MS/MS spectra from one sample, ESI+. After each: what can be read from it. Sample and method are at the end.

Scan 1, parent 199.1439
>10%: 100.0759 [C5H10NO+ (loss of C5H9NO)] 199.1449 [precursor] 116.9868 | <10%: 154.0704 175.9971 101.0782 153.0077 125.0606 140.0664 121.0969 [C4H13N2O2+ (loss of C6H6)] 182.0814 140.1020 134.9614 177.0216
Annotation: Best ion formula, uncertain: C10H19N2O2+. RT = 34 s

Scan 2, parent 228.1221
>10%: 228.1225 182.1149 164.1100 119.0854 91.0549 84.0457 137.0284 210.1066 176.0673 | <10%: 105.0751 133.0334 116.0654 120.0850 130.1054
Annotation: Best ion formula, uncertain: C11H18NO4+. RT = 40 s

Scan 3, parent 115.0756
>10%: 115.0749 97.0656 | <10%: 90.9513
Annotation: Best ion formula, uncertain: C6H11O2+. A better scan would help confirm this. RT = 48 s

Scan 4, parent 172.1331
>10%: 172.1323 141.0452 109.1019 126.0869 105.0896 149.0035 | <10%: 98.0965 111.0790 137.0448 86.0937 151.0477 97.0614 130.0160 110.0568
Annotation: Likely formula C9H17NO2 ([M+H]+, ion C9H18NO2+). RT = 148 s

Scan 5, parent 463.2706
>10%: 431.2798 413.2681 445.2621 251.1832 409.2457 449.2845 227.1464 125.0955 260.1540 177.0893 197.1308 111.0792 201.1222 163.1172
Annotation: Unknown. RT = 172 s

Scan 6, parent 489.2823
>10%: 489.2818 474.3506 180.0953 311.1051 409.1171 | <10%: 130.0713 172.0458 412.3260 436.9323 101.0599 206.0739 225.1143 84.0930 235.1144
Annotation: Best ion formula, uncertain: C26H42NaO7+. This ion alone may not settle the call. RT = 179 s

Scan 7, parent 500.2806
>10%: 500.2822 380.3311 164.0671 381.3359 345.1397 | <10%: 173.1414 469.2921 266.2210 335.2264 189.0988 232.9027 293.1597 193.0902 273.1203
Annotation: Best ion formula, uncertain: C27H43NNaO4S+. This ion alone may not settle the call. RT = 181 s

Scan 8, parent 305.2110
>10%: 149.0955 [C10H13O+] 150.1009 121.1040 284.1792 79.0551 | <10%: 123.0770 95.0862 151.1098 119.0840 [C9H11+] 251.1893 123.1164 [C9H15+] 285.0865
Annotation: Likely formula C19H28O3 ([M+H]+, ion C19H29O3+). A better scan would help confirm this. RT = 311 s

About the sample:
Source: Homo sapiens
MS platform: maXis
Study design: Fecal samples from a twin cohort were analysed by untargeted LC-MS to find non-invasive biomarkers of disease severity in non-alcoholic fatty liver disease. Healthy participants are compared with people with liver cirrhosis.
Sample: material: feces; method: reverse phase C18, ESI positive, maXis II; clinical group: healthy; extract: methanol-water (1:1)
Data set: twin study
